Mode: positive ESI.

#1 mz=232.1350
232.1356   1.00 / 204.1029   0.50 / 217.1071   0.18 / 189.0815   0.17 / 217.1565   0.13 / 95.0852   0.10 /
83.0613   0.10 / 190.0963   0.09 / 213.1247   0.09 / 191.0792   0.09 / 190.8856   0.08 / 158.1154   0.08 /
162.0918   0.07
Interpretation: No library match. No confident formula. Neutral losses: C2H4 to 204.1029. Low-mass fragments fit 83.0613 C4H7N2+. Elutes at 661 s.

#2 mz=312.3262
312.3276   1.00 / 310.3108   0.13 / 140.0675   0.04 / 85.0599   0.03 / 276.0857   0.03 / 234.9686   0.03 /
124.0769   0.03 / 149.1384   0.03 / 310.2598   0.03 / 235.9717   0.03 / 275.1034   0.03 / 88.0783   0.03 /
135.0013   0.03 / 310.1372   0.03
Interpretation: Ion formula probably C20H42NO+. Elutes at 661 s.

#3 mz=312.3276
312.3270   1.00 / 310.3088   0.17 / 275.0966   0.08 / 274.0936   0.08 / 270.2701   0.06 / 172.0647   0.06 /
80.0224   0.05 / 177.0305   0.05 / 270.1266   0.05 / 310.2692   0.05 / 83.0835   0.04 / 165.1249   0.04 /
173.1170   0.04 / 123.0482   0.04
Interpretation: Ion formula probably C20H42NO+. A better scan would help confirm this. Elutes at 662 s.

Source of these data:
Sample origin: Mus musculus
Mass spectrometer: maXis
Preparation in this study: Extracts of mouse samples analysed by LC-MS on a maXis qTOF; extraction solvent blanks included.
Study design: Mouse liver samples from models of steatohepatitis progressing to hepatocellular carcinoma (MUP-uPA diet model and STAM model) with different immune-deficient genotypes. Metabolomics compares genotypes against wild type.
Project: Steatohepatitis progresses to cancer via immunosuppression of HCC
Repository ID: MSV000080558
